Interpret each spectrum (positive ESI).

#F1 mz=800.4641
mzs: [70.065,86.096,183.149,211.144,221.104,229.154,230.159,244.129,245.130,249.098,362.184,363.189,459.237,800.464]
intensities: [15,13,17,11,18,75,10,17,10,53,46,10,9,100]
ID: Low-mass fragments fit 86.096 C5H12N+, 70.065 C4H8N+. Possible markers: 86.096 (leucine or isoleucine immonium), 70.065 (proline immonium). Eluted at 6.0 min.

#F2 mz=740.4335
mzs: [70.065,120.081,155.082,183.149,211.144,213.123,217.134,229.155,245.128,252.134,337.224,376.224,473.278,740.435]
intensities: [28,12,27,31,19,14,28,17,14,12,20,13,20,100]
ann: ["C4H8N+","C8H10N+","C7H11N2O2+","C10H19N2O+","C11H19N2O2+","C10H17N2O3+","C13H17N2O+","C11H21N2O3+","C14H17N2O2+","C12H18N3O3+",null,null,null,"C38H58N7O8+ (precursor)"]
ID: Ion C38H58N7O8+, likely [M+H]+ of C38H57N7O8; structure open. Likely class: Polypeptides. Confidence 0.90. Eluted at 6.0 min.

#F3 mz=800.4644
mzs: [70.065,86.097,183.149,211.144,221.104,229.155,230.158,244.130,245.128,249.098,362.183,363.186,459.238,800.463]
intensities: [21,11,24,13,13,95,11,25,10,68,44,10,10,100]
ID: Low-mass fragments fit 86.097 C5H12N+, 70.065 C4H8N+. Possible markers: 70.065 (proline immonium). Eluted at 6.0 min.

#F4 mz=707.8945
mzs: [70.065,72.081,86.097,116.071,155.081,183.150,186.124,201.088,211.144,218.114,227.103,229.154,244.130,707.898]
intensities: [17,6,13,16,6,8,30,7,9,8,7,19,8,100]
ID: Low-mass fragments fit 116.071 C5H10NO2+, 86.097 C5H12N+, 72.081 C4H10N+, 70.065 C4H8N+. Possible markers: 86.097 (leucine or isoleucine immonium), 70.065 (proline immonium). Eluted at 6.0 min.

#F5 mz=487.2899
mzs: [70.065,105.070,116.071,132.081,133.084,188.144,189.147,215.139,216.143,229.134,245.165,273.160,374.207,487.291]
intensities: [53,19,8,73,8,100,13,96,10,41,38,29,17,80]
ann: ["C4H8N+","C8H9+","C5H10NO2+","C9H10N+",null,"C13H18N+",null,"C10H19N2O3+",null,"C14H17N2O+","C15H21N2O+","C16H21N2O2+","C20H28N3O4+","C26H39N4O5+ (precursor)"]
ID: Ion C26H39N4O5+, likely [M+H]+ of C26H38N4O5; structure open. This scan alone may not settle the call. Confidence 0.73. Eluted at 6.0 min.

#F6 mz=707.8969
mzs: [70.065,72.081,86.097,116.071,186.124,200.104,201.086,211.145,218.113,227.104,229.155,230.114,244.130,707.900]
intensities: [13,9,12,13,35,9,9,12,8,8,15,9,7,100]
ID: Low-mass fragments fit 116.071 C5H10NO2+, 86.097 C5H12N+, 72.081 C4H10N+, 70.065 C4H8N+. Possible markers: 86.097 (leucine or isoleucine immonium), 70.065 (proline immonium). Eluted at 6.0 min.

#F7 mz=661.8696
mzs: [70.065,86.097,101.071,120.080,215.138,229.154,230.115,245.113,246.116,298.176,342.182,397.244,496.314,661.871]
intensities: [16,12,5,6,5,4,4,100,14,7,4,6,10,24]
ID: Low-mass fragments fit 120.080 C8H10N+, 86.097 C5H12N+, 70.065 C4H8N+. Possible markers: 70.065 (proline immonium). Eluted at 6.1 min.

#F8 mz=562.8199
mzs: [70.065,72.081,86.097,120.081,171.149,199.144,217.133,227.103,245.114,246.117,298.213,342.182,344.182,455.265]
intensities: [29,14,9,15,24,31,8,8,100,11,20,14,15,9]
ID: Low-mass fragments fit 120.081 C8H10N+, 86.097 C5H12N+, 72.081 C4H10N+, 70.065 C4H8N+. Possible markers: 70.065 (proline immonium). Eluted at 6.1 min.

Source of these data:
Organism or sample type: Burkholderia
MS platform: impact
Medium: LB
Time: 48 h
Strain: Burkholderia cenocepacia K56-2
Extract: solid-phase extraction
Title: Burkholderia trimethoprim LB
